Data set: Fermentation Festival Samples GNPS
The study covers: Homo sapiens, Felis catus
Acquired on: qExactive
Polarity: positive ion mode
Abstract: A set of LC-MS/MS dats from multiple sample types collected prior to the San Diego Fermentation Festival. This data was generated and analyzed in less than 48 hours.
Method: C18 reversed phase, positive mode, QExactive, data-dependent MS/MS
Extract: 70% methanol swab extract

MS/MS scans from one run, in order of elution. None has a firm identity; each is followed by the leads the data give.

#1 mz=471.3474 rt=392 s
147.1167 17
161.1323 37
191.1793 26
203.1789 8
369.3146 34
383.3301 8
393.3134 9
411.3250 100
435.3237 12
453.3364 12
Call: Small ions: 161.1323 C12H17+, 147.1167 C11H15+.

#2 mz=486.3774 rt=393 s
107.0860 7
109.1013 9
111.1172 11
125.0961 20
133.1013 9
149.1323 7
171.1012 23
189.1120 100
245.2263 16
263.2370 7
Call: Small ions: 149.1323 C11H17+, 133.1013 C10H13+, 125.0961 C8H13O+, 111.1172 C8H15+, 109.1013 C8H13+, 107.0860 C8H11+.

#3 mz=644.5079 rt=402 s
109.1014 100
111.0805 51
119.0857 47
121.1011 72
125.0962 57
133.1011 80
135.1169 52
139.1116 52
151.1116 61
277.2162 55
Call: Small ions: 151.1116 C10H15O+, 139.1116 C9H15O+, 135.1169 C10H15+, 133.1011 C10H13+, 125.0962 C8H13O+, 121.1011 C9H13+, 119.0857 C9H11+, 111.0805 C7H11O+, 109.1014 C8H13+.

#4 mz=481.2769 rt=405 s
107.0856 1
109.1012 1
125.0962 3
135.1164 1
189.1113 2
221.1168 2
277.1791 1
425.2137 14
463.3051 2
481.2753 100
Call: Small ions: 135.1164 C10H15+, 125.0962 C8H13O+, 109.1012 C8H13+, 107.0856 C8H11+.

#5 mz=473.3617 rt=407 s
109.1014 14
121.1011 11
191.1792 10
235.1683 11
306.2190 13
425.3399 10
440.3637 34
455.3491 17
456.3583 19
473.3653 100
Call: Small ions: 121.1011 C9H13+, 109.1014 C8H13+.

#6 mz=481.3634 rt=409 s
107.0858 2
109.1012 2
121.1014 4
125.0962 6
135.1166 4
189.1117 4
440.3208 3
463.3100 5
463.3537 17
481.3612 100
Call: Small ions: 135.1166 C10H15+, 125.0962 C8H13O+, 121.1014 C9H13+, 109.1012 C8H13+, 107.0858 C8H11+.

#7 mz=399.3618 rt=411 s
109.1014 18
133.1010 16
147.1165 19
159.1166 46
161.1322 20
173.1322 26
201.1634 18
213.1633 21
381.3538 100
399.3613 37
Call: Small ions: 173.1322 C13H17+, 161.1322 C12H17+, 159.1166 C12H15+, 147.1165 C11H15+, 133.1010 C10H13+, 109.1014 C8H13+.

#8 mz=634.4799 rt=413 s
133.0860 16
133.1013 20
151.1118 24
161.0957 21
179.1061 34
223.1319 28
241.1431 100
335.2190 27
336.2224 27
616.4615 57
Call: Small ions: 151.1118 C10H15O+, 133.1013 C10H13+, 133.0860 C6H13O3+. Commonly read as 133.0860 (polyethylene glycol unit), though other structures fit.

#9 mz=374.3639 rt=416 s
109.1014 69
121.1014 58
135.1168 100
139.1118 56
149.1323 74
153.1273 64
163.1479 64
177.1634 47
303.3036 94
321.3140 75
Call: Small ions: 163.1479 C12H19+, 153.1273 C10H17O+, 149.1323 C11H17+, 139.1118 C9H15O+, 135.1168 C10H15+, 121.1014 C9H13+, 109.1014 C8H13+.

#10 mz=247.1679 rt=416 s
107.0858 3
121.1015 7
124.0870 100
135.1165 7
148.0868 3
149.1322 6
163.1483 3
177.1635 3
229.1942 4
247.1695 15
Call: The ion at 124.0870 would be the monomer if this is a proton-bound dimer. Small ions: 149.1322 C11H17+, 135.1165 C10H15+, 124.0870 C6H10N3+, 121.1015 C9H13+.

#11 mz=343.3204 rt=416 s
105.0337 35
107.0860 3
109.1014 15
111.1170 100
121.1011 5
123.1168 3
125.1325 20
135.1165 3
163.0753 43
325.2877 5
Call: Small ions: 125.1325 C9H17+, 111.1170 C8H15+, 109.1014 C8H13+.

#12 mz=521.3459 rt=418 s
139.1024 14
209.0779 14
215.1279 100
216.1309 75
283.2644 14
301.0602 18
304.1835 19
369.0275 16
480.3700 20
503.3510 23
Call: No confident match or formula.

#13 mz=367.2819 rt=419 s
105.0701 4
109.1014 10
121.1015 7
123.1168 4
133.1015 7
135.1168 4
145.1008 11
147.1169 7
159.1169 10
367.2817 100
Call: Small ions: 159.1169 C12H15+, 147.1169 C11H15+, 145.1008 C11H13+, 135.1168 C10H15+, 133.1015 C10H13+, 123.1168 C9H15+, 121.1015 C9H13+, 109.1014 C8H13+, 105.0701 C8H9+.

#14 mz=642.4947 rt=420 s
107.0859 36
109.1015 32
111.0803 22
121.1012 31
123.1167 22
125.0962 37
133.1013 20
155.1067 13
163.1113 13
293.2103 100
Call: Small ions: 155.1067 C9H15O2+, 133.1013 C10H13+, 125.0962 C8H13O+, 123.1167 C9H15+, 121.1012 C9H13+, 111.0803 C7H11O+, 109.1015 C8H13+, 107.0859 C8H11+.

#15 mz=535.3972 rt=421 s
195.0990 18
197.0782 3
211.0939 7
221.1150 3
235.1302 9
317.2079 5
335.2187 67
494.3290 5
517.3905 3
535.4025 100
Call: No annotation.

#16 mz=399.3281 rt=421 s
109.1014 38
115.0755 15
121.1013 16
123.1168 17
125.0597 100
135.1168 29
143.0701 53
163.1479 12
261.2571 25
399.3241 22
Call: Small ions: 163.1479 C12H19+, 143.0701 C7H11O3+, 135.1168 C10H15+, 125.0597 C7H9O2+, 123.1168 C9H15+, 121.1013 C9H13+, 115.0755 C6H11O2+, 109.1014 C8H13+.

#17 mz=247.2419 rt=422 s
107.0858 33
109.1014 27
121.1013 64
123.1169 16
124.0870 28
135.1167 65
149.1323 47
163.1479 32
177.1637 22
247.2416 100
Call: Small ions: 163.1479 C12H19+, 149.1323 C11H17+, 135.1167 C10H15+, 123.1169 C9H15+, 121.1013 C9H13+, 109.1014 C8H13+, 107.0858 C8H11+.

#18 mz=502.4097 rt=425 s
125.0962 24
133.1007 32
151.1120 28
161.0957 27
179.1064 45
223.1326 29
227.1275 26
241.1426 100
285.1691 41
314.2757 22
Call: Small ions: 151.1120 C10H15O+, 133.1007 C10H13+, 125.0962 C8H13O+.

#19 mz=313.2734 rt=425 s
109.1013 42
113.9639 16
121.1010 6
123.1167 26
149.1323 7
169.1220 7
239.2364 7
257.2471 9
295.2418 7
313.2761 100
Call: Small ions: 123.1167 C9H15+, 109.1013 C8H13+.

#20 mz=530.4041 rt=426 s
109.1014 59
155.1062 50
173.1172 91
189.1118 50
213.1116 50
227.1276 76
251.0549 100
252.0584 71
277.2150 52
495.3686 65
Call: Small ions: 173.1172 C9H17O3+, 109.1014 C8H13+.

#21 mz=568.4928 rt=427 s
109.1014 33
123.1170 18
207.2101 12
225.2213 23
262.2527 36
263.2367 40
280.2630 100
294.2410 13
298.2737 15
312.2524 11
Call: Small ions: 123.1170 C9H15+, 109.1014 C8H13+.

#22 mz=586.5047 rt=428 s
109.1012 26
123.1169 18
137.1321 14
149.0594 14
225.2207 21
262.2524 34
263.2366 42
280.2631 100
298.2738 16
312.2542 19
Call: Small ions: 137.1321 C10H17+, 123.1169 C9H15+, 109.1012 C8H13+.

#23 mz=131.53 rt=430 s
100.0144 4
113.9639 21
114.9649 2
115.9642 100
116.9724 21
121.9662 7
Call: Likely inorganic or metal-containing ion.

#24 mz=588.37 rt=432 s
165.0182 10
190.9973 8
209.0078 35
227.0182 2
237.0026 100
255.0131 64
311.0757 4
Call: Unassigned.

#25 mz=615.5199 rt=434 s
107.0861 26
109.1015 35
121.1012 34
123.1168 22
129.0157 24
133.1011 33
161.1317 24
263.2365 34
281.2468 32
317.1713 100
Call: Small ions: 161.1317 C12H17+, 133.1011 C10H13+, 123.1168 C9H15+, 121.1012 C9H13+, 109.1015 C8H13+, 107.0861 C8H11+.

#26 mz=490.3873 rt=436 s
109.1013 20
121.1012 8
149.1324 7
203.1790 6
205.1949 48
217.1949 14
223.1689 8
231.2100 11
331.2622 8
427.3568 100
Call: Small ions: 149.1324 C11H17+, 121.1012 C9H13+, 109.1013 C8H13+.

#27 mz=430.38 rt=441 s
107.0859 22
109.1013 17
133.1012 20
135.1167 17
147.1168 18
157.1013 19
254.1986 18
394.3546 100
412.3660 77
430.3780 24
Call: Small ions: 157.1013 C12H13+, 147.1168 C11H15+, 135.1167 C10H15+, 133.1012 C10H13+, 109.1013 C8H13+, 107.0859 C8H11+.

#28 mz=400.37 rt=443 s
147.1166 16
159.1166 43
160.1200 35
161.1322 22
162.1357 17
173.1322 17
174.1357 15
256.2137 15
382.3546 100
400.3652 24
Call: Small ions: 173.1322 C13H17+, 161.1322 C12H17+, 159.1166 C12H15+, 147.1166 C11H15+.

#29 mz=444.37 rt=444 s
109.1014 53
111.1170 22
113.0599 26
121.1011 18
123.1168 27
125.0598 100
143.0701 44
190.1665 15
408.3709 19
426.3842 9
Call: Small ions: 143.0701 C7H11O3+, 125.0598 C7H9O2+, 123.1168 C9H15+, 121.1011 C9H13+, 113.0599 C6H9O2+, 111.1170 C8H15+, 109.1014 C8H13+.

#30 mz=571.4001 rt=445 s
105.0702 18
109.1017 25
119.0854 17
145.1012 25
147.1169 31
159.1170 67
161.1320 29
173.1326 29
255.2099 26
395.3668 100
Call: Small ions: 173.1326 C13H17+, 161.1320 C12H17+, 159.1170 C12H15+, 147.1169 C11H15+, 145.1012 C11H13+, 119.0854 C9H11+, 109.1017 C8H13+, 105.0702 C8H9+.

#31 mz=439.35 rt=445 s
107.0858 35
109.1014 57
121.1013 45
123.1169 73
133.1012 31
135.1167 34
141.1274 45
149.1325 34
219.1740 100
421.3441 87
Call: Small ions: 149.1325 C11H17+, 141.1274 C9H17O+, 135.1167 C10H15+, 133.1012 C10H13+, 123.1169 C9H15+, 121.1013 C9H13+, 109.1014 C8H13+, 107.0858 C8H11+.

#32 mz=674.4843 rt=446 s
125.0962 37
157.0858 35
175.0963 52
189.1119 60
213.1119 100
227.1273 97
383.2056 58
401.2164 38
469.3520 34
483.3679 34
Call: Small ions: 157.0858 C8H13O3+, 125.0962 C8H13O+.

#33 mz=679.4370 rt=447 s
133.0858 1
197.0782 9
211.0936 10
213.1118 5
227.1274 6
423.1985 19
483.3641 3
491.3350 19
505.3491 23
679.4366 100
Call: Small ions: 133.0858 C6H13O3+.

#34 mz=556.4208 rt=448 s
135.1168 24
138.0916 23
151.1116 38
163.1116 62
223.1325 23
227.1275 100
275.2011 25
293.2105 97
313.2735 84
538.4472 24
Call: Small ions: 163.1116 C11H15O+, 151.1116 C10H15O+, 138.0916 C8H12NO+, 135.1168 C10H15+.
